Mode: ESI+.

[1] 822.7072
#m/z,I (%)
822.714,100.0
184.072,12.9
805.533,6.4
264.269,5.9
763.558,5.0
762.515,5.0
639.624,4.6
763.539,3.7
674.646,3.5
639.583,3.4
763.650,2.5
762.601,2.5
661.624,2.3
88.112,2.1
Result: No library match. Formula: undetermined. By mass alone: 88.112 C5H14N+. Elutes at 8.8 min.

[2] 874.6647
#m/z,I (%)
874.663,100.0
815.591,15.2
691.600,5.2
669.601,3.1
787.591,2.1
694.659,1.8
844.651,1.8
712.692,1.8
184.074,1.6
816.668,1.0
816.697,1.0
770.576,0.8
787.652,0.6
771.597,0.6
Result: Best ion formula, uncertain: C50H94NNaO7P+. Likely class: Glycerophospholipids. (p = 0.52). Elutes at 8.4 min.
Fragment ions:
- m/z 787.591 C45H83NNaO6P+•
- m/z 815.591 C47H85NaO7P+ (C3H9N lost)
- m/z 874.663 C50H94NNaO7P+ (precursor)

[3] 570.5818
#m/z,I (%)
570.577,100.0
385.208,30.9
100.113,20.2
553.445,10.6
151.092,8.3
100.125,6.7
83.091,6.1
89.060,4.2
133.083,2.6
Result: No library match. Formula: undetermined. By mass alone: 100.113 C6H14N+, 89.060 C4H9O2+. Elutes at 8.0 min.

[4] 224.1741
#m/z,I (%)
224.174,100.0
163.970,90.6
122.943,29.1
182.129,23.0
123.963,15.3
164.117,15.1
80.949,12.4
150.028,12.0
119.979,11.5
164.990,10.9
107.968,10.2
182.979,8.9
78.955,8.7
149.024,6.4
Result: Reads as inorganic or metal-containing ion. This scan alone may not settle the call. (p = 0.68). Elutes at 13.9 min.

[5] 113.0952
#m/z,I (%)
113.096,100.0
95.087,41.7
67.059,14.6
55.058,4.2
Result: Tentatively 2-methylcyclohexanone, CC1CCCCC1=O (C7H12O, [M+H]+). (p = 0.66). Elutes at 9.1 min.
Fragment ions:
- m/z 95.087 C7H11+ (H2O lost)
- m/z 113.096 C7H13O+ (precursor)
Ranked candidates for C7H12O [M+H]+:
- 2-methylcyclohexanone, CC1CCCCC1=O (0.66)
- not listed (0.34)

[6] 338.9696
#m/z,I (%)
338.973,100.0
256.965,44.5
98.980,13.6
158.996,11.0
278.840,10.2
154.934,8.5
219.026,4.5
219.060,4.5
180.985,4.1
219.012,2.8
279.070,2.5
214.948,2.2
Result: Reads as inorganic or metal-containing ion. This scan alone may not settle the call. (p = 0.73). Elutes at 18.3 min.

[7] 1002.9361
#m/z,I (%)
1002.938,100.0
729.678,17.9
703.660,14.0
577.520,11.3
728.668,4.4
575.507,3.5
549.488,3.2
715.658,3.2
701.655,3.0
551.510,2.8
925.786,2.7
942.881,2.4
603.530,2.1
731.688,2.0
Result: Best ion formula, uncertain: C64H124NO6+. Elutes at 11.8 min.
Fragment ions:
- m/z 575.507 C37H67O4+
- m/z 577.520 C37H69O4+
- m/z 703.660 C46H87O4+
- m/z 715.658 C47H87O4+
- m/z 728.668 C48H88O4+•
- m/z 729.678 C48H89O4+
- m/z 942.881 C61H116NO5+ (C3H8O lost)
- m/z 1002.938 C64H124NO6+ (precursor)

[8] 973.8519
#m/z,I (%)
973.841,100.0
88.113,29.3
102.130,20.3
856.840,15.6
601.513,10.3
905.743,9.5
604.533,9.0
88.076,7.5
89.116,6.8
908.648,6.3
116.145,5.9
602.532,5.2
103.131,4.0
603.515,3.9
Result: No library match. Formula: undetermined. By mass alone: 88.076 C4H10NO+. Elutes at 10.4 min.

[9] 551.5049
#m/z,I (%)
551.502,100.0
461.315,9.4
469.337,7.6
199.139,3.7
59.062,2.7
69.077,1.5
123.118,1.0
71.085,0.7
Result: Best ion formula, uncertain: C35H67O4+. This scan alone may not settle the call. Elutes at 7.9 min.

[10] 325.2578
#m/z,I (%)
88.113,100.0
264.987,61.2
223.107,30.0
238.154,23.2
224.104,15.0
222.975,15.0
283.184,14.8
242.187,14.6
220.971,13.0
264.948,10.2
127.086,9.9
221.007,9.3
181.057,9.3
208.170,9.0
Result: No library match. Formula: undetermined. By mass alone: 88.113 C5H14N+. Elutes at 16.7 min.

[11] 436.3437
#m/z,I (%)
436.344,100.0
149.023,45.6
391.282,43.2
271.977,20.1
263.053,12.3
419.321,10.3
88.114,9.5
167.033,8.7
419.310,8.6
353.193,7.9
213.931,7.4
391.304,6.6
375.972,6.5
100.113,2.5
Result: The ion is C26H46NO4+. This scan alone may not settle the call. Elutes at 12.5 min.

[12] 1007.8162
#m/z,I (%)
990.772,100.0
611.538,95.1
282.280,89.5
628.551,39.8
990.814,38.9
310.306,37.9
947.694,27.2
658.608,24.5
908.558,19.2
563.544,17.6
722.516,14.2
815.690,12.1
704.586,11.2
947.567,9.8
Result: Best ion formula, uncertain: C59H112N2O8P+. (p = 0.80). Elutes at 8.7 min.
Fragment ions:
- m/z 282.280 C18H36NO+
- m/z 722.516 C41H73NO7P+
- m/z 990.814 C59H111N2O7P+•

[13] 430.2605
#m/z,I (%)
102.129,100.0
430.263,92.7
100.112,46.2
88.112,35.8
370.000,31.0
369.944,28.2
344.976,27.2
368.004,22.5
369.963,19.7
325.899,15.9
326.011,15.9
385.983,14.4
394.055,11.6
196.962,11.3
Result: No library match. Formula: undetermined. By mass alone: 102.129 C6H16N+, 100.112 C6H14N+, 88.112 C5H14N+. Elutes at 15.4 min.

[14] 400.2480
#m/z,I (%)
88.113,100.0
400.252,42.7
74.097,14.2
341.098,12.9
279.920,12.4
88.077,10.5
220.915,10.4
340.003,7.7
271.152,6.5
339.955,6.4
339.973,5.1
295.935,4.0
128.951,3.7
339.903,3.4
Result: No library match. Formula candidates: C24H34NO4+ (31% of fragment height). By mass alone: 88.113 C5H14N+, 88.077 C4H10NO+, 74.097 C4H12N+. Elutes at 11.6 min.

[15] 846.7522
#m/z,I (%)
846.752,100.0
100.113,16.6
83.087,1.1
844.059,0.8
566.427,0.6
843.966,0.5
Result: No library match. Formula: undetermined. By mass alone: 100.113 C6H14N+, 83.087 C6H11+. Elutes at 9.5 min.

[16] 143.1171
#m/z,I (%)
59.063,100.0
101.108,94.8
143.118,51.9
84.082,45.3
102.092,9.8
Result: C7H15N2O+; most likely C7H14N2O as [M+H]+. No structure assigned. Elutes at 15.4 min.

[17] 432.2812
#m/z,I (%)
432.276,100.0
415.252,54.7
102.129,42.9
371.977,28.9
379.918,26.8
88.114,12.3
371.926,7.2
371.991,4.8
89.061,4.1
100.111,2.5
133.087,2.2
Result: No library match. Formula: undetermined. By mass alone: 102.129 C6H16N+, 89.061 C4H9O2+. Elutes at 14.4 min.

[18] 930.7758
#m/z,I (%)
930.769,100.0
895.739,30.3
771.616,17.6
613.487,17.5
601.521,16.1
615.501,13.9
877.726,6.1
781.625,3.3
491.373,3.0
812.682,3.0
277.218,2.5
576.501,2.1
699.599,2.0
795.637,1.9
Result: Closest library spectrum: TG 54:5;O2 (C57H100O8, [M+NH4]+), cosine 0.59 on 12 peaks; too weak to name it. Formula: undetermined. Losses from the precursor: H2O + NH3 to 895.739. Elutes at 8.5 min.

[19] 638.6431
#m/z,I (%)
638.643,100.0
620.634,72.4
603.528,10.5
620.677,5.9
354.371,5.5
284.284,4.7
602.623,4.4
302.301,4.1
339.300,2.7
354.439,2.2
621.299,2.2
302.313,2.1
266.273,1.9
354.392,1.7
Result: Likely the lipid Cer 41:0;O2 (C41H83NO3, [M+H]+). This scan alone may not settle the call. (p = 0.74). Elutes at 8.8 min.
Fragment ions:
- m/z 602.623 C41H80NO+ (2 H2O lost)
- m/z 620.634 C41H82NO2+ (H2O lost)
- m/z 638.643 C41H84NO3+ (precursor)

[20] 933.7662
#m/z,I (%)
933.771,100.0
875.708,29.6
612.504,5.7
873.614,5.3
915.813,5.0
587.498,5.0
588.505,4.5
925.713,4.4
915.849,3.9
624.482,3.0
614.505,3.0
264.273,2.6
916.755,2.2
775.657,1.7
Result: Best ion formula, uncertain: C59H101N2O6+. Another ion of the same compound would help confirm this. Elutes at 10.0 min.

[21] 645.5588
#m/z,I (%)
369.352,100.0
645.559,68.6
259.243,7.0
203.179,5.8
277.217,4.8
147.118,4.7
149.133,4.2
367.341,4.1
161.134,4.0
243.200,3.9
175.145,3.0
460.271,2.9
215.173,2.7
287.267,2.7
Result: Tentatively the lipid CE 18:4 (C45H72O2, [M+H]+). (p = 0.59). Elutes at 9.0 min.
Fragment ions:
- m/z 147.118 C11H15+
- m/z 149.133 C11H17+
- m/z 203.179 C15H23+
- m/z 259.243 C19H31+
- m/z 277.217 C18H29O2+
- m/z 369.352 C27H45+
- m/z 645.559 C45H73O2+ (precursor)

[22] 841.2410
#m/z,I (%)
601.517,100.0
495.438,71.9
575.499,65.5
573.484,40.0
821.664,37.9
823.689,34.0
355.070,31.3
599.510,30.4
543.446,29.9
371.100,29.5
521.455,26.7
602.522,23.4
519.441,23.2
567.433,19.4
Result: Reads as siloxane background ion. This scan alone may not settle the call. (p = 0.93). Elutes at 9.6 min.

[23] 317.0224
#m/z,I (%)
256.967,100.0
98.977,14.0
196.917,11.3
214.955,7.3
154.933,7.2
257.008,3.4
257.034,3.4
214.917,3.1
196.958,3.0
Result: Reads as inorganic or metal-containing ion. (p = 0.80). Elutes at 18.3 min.

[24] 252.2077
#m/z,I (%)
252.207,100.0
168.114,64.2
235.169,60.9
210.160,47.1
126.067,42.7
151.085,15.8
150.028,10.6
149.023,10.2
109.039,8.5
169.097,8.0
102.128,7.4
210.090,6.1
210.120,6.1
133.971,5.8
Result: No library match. Formula candidates: C14H26N3O+ (50% of fragment height). Losses from the precursor: C3H6 to 210.160. By mass alone: 102.128 C6H16N+. Elutes at 13.0 min.

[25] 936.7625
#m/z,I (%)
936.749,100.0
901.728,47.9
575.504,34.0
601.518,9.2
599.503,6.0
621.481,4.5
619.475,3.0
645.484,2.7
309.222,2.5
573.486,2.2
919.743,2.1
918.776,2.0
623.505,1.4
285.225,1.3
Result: Best ion formula, uncertain: C59H102NO7+. Elutes at 9.0 min.
Fragment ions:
- m/z 309.222 C22H29O+
- m/z 573.486 C37H65O4+
- m/z 575.504 C37H67O4+
- m/z 599.503 C39H67O4+
- m/z 601.518 C39H69O4+
- m/z 619.475 C41H63O4+
- m/z 901.728 C59H97O6+ (H2O + NH3 lost)
- m/z 919.743 C59H99O7+ (NH3 lost)

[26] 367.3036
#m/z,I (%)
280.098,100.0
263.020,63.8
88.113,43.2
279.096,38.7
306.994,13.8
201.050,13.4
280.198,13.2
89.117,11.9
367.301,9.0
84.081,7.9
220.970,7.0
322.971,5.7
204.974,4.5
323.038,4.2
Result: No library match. Formula: undetermined. By mass alone: 88.113 C5H14N+, 84.081 C5H10N+. Elutes at 14.3 min.

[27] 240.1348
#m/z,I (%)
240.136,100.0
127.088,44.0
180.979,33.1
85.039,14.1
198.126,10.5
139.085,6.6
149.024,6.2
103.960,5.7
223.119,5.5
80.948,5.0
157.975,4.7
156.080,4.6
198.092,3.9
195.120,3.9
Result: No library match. Formula: undetermined. Losses from the precursor: C2H2O to 198.126. By mass alone: 127.088 C6H11N2O+, 85.039 C3H5N2O+. Elutes at 15.2 min.

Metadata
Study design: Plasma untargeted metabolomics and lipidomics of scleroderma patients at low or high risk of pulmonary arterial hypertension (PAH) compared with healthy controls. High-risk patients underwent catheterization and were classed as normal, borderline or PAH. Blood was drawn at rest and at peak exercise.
Run type: pooled QC
Method: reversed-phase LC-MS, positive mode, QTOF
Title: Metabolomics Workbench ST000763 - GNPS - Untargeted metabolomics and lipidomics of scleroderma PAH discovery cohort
